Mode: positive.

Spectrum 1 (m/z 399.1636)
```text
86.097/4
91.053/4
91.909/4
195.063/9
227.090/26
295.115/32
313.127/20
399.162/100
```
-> Fragments with one fitting formula: 86.097 C5H12N+. Elutes at 210 s.

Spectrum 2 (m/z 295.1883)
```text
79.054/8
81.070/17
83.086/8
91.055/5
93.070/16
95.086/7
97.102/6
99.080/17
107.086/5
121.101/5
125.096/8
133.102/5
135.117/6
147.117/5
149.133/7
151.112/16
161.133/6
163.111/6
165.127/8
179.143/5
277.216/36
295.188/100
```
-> Fragments with one fitting formula: 135.117 C10H15+, 97.102 C7H13+, 95.086 C7H11+, 93.070 C7H9+, 91.055 C7H7+, 83.086 C6H11+, 81.070 C6H9+, 79.054 C6H7+. Elutes at 225 s.

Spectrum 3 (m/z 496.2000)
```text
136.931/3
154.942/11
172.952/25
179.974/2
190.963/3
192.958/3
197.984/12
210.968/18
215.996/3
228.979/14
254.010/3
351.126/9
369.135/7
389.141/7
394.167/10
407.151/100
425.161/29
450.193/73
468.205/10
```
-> Neutral losses: CO to 468.205, CH2O2 to 450.193. Elutes at 272 s.

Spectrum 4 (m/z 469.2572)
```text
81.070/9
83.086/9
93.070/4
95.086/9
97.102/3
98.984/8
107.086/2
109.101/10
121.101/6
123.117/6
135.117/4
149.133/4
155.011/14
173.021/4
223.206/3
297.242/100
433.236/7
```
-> Tentatively the lipid LPG 15:1 (C21H41O9P, [M+H]+). Elutes at 283 s.
Peak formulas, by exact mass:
  81.070 = C6H9+
  83.086 = C6H11+
  95.086 = C7H11+
  98.984 = H4O4P+
  109.101 = C8H13+
  121.101 = C9H13+
  123.117 = C9H15+
  135.117 = C10H15+
  155.011 = C3H8O5P+
  297.242 = C18H33O3+
  433.236 = C21H38O7P+ (2 H2O lost)

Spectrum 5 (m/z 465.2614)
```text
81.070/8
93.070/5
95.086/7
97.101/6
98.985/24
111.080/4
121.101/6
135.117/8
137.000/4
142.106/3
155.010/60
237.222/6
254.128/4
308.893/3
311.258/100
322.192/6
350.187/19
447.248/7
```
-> Tentatively the lipid LPG 16:1 (C22H43O9P, [M+H-H2O]+). Elutes at 295 s.
Peak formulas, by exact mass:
  81.070 = C6H9+
  93.070 = C7H9+
  95.086 = C7H11+
  97.101 = C7H13+
  98.985 = H4O4P+
  121.101 = C9H13+
  135.117 = C10H15+
  155.010 = C3H8O5P+
  237.222 = C16H29O+
  311.258 = C19H35O3+

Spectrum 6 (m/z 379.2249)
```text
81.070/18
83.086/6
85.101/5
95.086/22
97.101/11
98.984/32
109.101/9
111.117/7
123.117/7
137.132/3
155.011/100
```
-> Candidate ion formulas, none certain: C18H36O6P+ (92% of fragment height); C23H32NaO3+ (92% of fragment height). If right, neutral C18H35O6P, [M+H]+. Under C18H36O6P+: fragment formulas: 155.011 C3H8O5P+, 123.117 C9H15+, 111.117 C8H15+, 109.101 C8H13+, 98.984 H4O4P+, 97.101 C7H13+, 95.086 C7H11+, 85.101 C6H13+, 83.086 C6H11+, 81.070 C6H9+. Elutes at 307 s.

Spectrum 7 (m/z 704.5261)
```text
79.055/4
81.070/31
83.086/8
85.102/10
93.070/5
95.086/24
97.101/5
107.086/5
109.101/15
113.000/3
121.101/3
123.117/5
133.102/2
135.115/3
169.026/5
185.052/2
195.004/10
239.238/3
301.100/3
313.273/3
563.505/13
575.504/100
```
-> Tentatively CCCCCC=CCC=CCCCCCCCC(=O)OC(COC(=O)CCCCCCCCCCCCCCC)COP(=O)(O)OC or a related isomer (C38H71O8P, [M+NH4]+). Likely class: Glycerophospholipids. Elutes at 313 s.
Peak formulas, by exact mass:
  79.055 = C6H7+
  81.070 = C6H9+
  83.086 = C6H11+
  85.102 = C6H13+
  93.070 = C7H9+
  95.086 = C7H11+
  97.101 = C7H13+
  107.086 = C8H11+
  109.101 = C8H13+
  123.117 = C9H15+
  169.026 = C4H10O5P+
  563.505 = C36H67O4+
  575.504 = C37H67O4+
Candidates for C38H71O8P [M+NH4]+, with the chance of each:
  CCCCCC=CCC=CCCCCCCCC(=O)OC(COC(=O)CCCCCCCCCCCCCCC)COP(=O)(O)OC: 55%
  CCCCCC=CCC=CCCCCCCCC(=O)OCC(COP(=O)(O)OC)OC(=O)CCCCCCCCCCCCCCC (in silico): 4%
  CCCCCC=CCCCCCCCC(=O)OCC(COP(=O)(O)OC)OC(=O)CCCCCCCC=CCCCCCCCCC: 3%
  not listed: 38%

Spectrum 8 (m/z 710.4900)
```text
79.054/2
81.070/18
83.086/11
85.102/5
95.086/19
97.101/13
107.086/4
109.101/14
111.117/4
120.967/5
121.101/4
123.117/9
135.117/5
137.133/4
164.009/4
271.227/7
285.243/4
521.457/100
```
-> Fragments with one fitting formula: 123.117 C9H15+, 109.101 C8H13+, 97.101 C7H13+, 95.086 C7H11+, 83.086 C6H11+, 81.070 C6H9+. Elutes at 323 s.

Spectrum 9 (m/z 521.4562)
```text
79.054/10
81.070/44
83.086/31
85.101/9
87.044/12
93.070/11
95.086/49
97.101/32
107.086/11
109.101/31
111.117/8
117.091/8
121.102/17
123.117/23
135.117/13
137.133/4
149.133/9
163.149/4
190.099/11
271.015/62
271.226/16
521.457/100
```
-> Ion formula C33H61O4+; adduct and structure open. Likely class: Glycerolipids. Elutes at 327 s.
Peak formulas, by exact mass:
  79.054 = C6H7+
  81.070 = C6H9+
  83.086 = C6H11+
  85.101 = C6H13+
  87.044 = C4H7O2+
  93.070 = C7H9+
  95.086 = C7H11+
  97.101 = C7H13+
  107.086 = C8H11+
  109.101 = C8H13+
  111.117 = C8H15+
  117.091 = C6H13O2+
  121.102 = C9H13+
  123.117 = C9H15+
  135.117 = C10H15+
  137.133 = C10H17+
  149.133 = C11H17+
  163.149 = C12H19+
  190.099 = C12H14O2+•
  271.226 = C16H31O3+
  521.457 = C33H61O4+ (precursor)

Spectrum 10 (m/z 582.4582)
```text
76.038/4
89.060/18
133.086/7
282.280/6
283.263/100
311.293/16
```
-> Likely CCCCCCCCCCCCCCCC(=O)OCCOCCOCCOCCOCCOCCOCCO or a close isomer (C30H60O9, [M+NH4]+). Likely class: Fatty Acyls. Elutes at 346 s.
Peak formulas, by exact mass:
  89.060 = C4H9O2+
  133.086 = C6H13O3+
  282.280 = C18H36NO+
  283.263 = C18H35O2+
  311.293 = C20H39O2+
Candidates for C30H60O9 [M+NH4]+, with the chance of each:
  CCCCCCCCCCCCCCCC(=O)OCCOCCOCCOCCOCCOCCOCCO: 71%
  not listed: 29%

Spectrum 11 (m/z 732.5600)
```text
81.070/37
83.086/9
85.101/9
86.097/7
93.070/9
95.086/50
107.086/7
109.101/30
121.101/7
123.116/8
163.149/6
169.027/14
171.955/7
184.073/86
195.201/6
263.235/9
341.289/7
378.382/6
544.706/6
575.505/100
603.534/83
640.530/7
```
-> Fragments with one fitting formula: 123.116 C9H15+, 121.101 C9H13+, 109.101 C8H13+, 107.086 C8H11+, 95.086 C7H11+, 93.070 C7H9+, 86.097 C5H12N+, 85.101 C6H13+, 83.086 C6H11+, 81.070 C6H9+. Elutes at 347 s.

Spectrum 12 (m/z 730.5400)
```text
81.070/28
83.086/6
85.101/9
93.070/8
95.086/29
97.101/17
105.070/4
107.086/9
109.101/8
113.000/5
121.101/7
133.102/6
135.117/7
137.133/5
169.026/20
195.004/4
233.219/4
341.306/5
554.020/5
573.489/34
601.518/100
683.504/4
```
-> Ion formula probably C40H77NO8P+. Elutes at 350 s.
Peak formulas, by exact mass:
  81.070 = C6H9+
  83.086 = C6H11+
  85.101 = C6H13+
  93.070 = C7H9+
  95.086 = C7H11+
  97.101 = C7H13+
  105.070 = C8H9+
  107.086 = C8H11+
  109.101 = C8H13+
  113.000 = CH6O4P+
  121.101 = C9H13+
  133.102 = C10H13+
  135.117 = C10H15+
  137.133 = C10H17+
  169.026 = C4H10O5P+
  341.306 = C21H41O3+
  573.489 = C37H65O4+
  601.518 = C39H69O4+
  683.504 = C39H72O7P+ (CH5NO lost)

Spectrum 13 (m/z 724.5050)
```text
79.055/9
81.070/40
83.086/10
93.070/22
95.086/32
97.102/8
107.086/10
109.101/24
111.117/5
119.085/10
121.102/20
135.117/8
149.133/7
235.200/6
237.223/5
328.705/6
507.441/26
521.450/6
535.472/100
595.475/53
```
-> Fragments with one fitting formula: 149.133 C11H17+, 135.117 C10H15+, 121.102 C9H13+, 119.085 C9H11+, 111.117 C8H15+, 109.101 C8H13+, 107.086 C8H11+, 97.102 C7H13+, 95.086 C7H11+, 93.070 C7H9+, 83.086 C6H11+, 81.070 C6H9+, 79.055 C6H7+. Elutes at 359 s.

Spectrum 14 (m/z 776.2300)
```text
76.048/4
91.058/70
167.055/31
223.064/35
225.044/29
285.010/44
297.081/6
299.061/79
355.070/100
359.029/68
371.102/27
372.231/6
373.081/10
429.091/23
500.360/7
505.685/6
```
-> Likely siloxane background ion. Elutes at 375 s.

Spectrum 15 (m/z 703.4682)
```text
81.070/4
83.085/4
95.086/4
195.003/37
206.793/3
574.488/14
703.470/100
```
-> Fragments with one fitting formula: 95.086 C7H11+, 83.085 C6H11+, 81.070 C6H9+. Elutes at 426 s.

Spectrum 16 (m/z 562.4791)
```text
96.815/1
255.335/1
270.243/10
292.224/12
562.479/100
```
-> C33H65NNaO4+; most likely C33H65NO4 as [M+Na]+. No structure assigned. This ion alone may not settle the call. Elutes at 429 s.
Peak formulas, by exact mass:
  270.243 = C16H32NO2+
  292.224 = C16H31NNaO2+
  562.479 = C33H65NNaO4+ (precursor)

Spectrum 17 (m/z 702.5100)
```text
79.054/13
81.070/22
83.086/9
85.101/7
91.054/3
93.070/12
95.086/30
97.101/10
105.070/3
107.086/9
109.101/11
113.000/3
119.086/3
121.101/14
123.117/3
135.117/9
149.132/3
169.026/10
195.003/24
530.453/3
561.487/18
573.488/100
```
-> Tentatively CCC=CCC=CCC=CCCCCCCCC(=O)OC(COC(=O)CCCCCCCCCCCCCCC)COP(=O)(O)OC or a related isomer (C38H69O8P, [M+NH4]+). Likely class: Glycerophospholipids. Elutes at 461 s.
Peak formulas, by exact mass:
  79.054 = C6H7+
  81.070 = C6H9+
  83.086 = C6H11+
  85.101 = C6H13+
  93.070 = C7H9+
  95.086 = C7H11+
  97.101 = C7H13+
  107.086 = C8H11+
  109.101 = C8H13+
  121.101 = C9H13+
  135.117 = C10H15+
  169.026 = C4H10O5P+
  561.487 = C36H65O4+
  573.488 = C37H65O4+
Candidates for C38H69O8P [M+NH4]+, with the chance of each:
  CCC=CCC=CCC=CCCCCCCCC(=O)OC(COC(=O)CCCCCCCCCCCCCCC)COP(=O)(O)OC: 60%
  CCC=CCC=CCC=CCCCCCCCC(=O)OCC(COP(=O)(O)OC)OC(=O)CCCCCCCCCCCCCCC (in silico): 4%
  not listed: 36%

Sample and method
Source: Bacillus cereus
Instrument: Q Exactive
Preparation in this study: Solid LB culture, 48 h; LC-MS/MS on a Q Exactive.
Medium: LB agar
Time: 48 h
Strain: AH187
Dataset: Baccereus
